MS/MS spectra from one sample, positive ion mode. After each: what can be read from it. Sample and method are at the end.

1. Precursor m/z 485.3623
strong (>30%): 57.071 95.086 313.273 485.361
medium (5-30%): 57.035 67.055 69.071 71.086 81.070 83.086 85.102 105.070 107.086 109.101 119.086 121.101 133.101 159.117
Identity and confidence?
Best ion formula, uncertain: C31H49O4+. This spectrum alone may not be enough to confirm it. Confidence 0.57. CE 27.5.
Peaks: 57.071 C4H9+; 67.055 C5H7+; 69.071 C5H9+; 71.086 C5H11+; 81.070 C6H9+; 83.086 C6H11+; 85.102 C6H13+; 95.086 C7H11+; 105.070 C8H9+; 107.086 C8H11+; 109.101 C8H13+; 119.086 C9H11+; 121.101 C9H13+; 133.101 C10H13+; 159.117 C12H15+; 313.273 C19H37O3+; 485.361 C31H49O4+ precursor

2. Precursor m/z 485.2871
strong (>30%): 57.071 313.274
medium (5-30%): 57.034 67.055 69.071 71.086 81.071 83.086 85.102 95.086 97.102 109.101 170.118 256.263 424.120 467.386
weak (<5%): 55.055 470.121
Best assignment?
Tentatively the lipid LPG 16:0 (C22H45O9P, [M+H]+). Confidence 0.65. CE 27.5.
Peaks: 55.055 C4H7+; 57.034 C3H5O+; 57.071 C4H9+; 67.055 C5H7+; 69.071 C5H9+; 71.086 C5H11+; 81.071 C6H9+; 83.086 C6H11+; 85.102 C6H13+; 95.086 C7H11+; 97.102 C7H13+; 109.101 C8H13+; 313.274 C19H37O3+

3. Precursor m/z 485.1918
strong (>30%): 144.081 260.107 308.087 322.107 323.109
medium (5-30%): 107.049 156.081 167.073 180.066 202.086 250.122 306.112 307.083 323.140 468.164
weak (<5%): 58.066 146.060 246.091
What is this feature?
Mass differences fit C6H10O5 to 323.140. Small ions: 156.081 C11H10N+, 144.081 C10H10N+, 107.049 C7H7O+. No formula scored well. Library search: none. CE 27.5.

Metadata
Species named by the depositors: Coptis chinensis
Instrument: Q Exactive
Data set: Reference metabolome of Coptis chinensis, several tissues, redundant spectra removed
